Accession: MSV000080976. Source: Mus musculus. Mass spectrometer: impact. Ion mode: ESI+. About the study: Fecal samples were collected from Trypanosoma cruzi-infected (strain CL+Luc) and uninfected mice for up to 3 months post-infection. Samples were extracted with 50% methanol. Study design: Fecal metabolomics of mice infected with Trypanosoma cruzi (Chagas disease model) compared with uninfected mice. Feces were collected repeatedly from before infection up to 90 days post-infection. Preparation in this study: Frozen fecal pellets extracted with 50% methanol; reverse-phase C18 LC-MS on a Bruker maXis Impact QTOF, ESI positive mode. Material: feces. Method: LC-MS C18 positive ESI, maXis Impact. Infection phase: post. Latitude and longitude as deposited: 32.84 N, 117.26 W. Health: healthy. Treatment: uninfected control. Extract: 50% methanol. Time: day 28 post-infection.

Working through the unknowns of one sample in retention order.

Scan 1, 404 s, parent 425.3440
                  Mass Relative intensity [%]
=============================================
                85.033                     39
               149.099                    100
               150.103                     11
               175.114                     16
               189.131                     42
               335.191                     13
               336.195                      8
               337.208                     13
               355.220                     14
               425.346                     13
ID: Ion formula probably C29H45O2+. Some main peaks are unassigned, so the spectrum may be mixed.

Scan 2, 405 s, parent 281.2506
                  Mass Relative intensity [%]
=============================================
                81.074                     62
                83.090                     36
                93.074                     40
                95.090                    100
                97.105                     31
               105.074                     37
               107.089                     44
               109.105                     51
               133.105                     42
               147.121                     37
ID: Ion formula probably C18H33O2+. This scan alone may not settle the call. Some main peaks are unassigned, so the spectrum may be mixed.

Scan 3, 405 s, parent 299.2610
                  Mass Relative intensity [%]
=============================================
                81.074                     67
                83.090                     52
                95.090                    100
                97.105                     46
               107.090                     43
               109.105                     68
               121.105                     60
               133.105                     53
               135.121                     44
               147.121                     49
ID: The ion is C18H35O3+. This scan alone may not settle the call. Some main peaks are unassigned, so the spectrum may be mixed.

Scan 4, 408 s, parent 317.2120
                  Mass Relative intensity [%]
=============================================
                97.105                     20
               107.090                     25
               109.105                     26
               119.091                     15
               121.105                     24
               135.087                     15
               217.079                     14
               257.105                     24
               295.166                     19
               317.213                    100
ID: The ion is C20H29O3+. This scan alone may not settle the call. Some main peaks are unassigned, so the spectrum may be mixed.

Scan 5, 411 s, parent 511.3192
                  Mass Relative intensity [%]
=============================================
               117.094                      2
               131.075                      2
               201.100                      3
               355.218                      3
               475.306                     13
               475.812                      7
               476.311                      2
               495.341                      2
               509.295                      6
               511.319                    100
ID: Ion formula probably C26H49NaO6P+. Another ion of the same compound would help confirm this.

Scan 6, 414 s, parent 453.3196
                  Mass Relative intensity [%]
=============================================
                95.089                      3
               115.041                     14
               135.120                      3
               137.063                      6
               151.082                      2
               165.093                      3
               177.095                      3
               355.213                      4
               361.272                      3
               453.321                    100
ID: The ion is C24H46NaO6+. This scan alone may not settle the call.

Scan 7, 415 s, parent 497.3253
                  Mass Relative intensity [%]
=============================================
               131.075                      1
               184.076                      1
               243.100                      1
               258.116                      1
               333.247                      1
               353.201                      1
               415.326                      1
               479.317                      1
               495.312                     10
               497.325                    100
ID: Ion formula probably C29H46NaO5+. This scan alone may not settle the call.

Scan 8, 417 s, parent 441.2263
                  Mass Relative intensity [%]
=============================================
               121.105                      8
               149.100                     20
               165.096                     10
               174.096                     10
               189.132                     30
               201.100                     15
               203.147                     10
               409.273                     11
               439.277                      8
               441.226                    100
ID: The ion is C24H34NaO6+. This scan alone may not settle the call. Some main peaks are unassigned, so the spectrum may be mixed.

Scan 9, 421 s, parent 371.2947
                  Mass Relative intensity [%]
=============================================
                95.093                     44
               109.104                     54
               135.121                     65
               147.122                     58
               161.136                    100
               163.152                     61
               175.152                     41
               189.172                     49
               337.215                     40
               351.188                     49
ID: Ion formula probably C25H39O2+. This scan alone may not settle the call.

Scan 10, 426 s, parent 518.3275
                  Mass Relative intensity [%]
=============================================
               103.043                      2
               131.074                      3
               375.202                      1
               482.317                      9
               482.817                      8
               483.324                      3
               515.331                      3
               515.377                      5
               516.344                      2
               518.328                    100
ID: Ion formula probably C26H49NO7P+. This scan alone may not settle the call.

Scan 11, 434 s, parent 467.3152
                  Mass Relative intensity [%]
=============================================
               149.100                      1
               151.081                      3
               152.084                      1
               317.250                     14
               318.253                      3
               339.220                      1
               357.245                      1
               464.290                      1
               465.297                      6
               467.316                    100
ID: Ion formula probably C28H44NaO4+. This scan alone may not settle the call.

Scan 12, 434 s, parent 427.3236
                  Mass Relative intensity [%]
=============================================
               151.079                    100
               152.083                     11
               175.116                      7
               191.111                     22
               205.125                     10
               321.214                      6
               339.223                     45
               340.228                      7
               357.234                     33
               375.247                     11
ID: Ion C28H43O3+, likely [M+H]+ of C28H42O3; structure open. Some main peaks are unassigned, so the spectrum may be mixed.

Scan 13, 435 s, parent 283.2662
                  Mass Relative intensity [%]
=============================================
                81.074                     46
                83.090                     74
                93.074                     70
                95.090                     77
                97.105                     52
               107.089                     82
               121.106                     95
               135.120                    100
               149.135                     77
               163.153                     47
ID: Ion formula probably C18H35O2+. This scan alone may not settle the call. Some main peaks are unassigned, so the spectrum may be mixed.

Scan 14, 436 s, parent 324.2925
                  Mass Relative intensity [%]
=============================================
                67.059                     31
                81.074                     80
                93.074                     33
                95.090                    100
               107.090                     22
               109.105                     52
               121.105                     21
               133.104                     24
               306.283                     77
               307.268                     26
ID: The ion is C20H38NO2+. This scan alone may not settle the call. Some main peaks are unassigned, so the spectrum may be mixed.

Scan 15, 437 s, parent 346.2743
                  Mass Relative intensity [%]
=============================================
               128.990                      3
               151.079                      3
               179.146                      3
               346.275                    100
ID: Ion formula probably C22H36NO2+. This scan alone may not settle the call.

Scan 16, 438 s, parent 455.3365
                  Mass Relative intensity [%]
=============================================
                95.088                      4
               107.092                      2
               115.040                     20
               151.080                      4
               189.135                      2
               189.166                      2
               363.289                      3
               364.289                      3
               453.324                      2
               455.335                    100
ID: Ion C24H48NaO6+, likely [M+Na]+ of C24H48O6; structure open. This scan alone may not settle the call.
Fragment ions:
115.040: C5H7O3+
189.166: C14H21+
455.335: precursor

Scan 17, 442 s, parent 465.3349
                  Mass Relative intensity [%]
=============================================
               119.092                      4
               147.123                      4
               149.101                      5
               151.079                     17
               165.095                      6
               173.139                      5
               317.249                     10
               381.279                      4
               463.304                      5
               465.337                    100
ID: Ion formula probably C29H46NaO3+. Another ion of the same compound would help confirm this.

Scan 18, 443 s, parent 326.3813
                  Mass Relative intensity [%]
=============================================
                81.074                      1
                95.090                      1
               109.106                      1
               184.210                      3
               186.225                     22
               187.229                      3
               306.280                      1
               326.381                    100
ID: Ion formula probably C22H48N+. This scan alone may not settle the call.

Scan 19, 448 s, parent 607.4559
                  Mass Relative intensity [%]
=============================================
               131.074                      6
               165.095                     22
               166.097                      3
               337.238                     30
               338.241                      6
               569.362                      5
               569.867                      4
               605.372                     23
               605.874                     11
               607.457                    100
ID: Ion formula probably C34H64NaO7+. This scan alone may not settle the call.

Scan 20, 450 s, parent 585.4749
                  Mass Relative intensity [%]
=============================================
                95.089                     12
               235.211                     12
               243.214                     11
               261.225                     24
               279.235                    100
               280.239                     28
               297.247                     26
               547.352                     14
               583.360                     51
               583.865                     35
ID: Ion formula probably C34H65O7+.
Fragment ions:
243.214: C18H27+
261.225: C18H29O+
279.235: C18H31O2+
297.247: C18H33O3+

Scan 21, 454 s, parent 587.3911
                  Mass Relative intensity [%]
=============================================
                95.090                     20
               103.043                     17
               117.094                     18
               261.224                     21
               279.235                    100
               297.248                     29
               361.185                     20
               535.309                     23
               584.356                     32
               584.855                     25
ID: Not annotated.

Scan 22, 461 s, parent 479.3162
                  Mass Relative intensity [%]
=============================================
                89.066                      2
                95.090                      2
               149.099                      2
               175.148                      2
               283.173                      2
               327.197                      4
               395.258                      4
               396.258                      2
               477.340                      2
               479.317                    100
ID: Ion formula probably C29H44NaO4+. This scan alone may not settle the call.
Ranked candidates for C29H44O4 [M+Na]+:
Callystatin A, CCC(C=CC1CC=CC(=O)O1)=CC(C)CC=CC(C)=CC(C)C(=O)C(C)C(O)C(C)CC, p=26%
COc1cc(C)c(OC)c(CC=C(C)CCC=C(C)CCCC(C)C(=O)CC2OC2(C)C)c1, p=4%
something else, p=70%
Fragment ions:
283.173: C19H23O2+ (loss of C10H21NaO2)
479.317: precursor

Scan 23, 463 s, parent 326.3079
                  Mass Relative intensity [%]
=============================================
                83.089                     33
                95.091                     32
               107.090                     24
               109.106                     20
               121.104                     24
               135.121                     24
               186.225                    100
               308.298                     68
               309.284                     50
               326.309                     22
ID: Ion formula probably C20H40NO2+.

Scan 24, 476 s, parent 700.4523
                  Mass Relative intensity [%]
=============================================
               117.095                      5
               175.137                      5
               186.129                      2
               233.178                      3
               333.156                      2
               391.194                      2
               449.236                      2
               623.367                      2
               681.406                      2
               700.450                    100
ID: Unknown.

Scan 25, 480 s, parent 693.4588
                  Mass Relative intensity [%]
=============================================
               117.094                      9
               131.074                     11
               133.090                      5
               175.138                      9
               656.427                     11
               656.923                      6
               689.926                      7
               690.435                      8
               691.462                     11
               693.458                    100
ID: Not annotated.

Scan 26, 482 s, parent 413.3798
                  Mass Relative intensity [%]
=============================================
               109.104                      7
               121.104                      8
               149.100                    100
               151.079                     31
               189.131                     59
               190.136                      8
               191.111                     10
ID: Ion formula probably C29H49O+. This scan alone may not settle the call. Some main peaks are unassigned, so the spectrum may be mixed.

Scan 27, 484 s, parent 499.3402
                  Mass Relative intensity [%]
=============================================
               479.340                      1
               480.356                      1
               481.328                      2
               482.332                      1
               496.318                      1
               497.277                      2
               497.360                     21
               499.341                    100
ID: Ion formula probably C29H48NaO5+. This scan alone may not settle the call.

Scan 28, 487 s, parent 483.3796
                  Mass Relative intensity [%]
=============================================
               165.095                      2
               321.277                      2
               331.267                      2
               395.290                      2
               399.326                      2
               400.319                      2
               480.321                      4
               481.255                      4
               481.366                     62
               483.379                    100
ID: Ion formula probably C30H52NaO3+. This scan alone may not settle the call.

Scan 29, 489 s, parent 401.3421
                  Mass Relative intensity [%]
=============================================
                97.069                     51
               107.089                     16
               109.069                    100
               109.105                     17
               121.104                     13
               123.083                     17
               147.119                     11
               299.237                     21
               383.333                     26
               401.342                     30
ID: Ion C27H45O2+, likely [M+H]+ of C27H44O2; structure open. Some main peaks are unassigned, so the spectrum may be mixed.

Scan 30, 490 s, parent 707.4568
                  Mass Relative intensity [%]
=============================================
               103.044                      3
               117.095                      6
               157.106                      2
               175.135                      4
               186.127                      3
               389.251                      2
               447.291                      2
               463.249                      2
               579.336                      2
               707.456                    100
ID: Ion formula probably C34H68NaO13+. This scan alone may not settle the call.
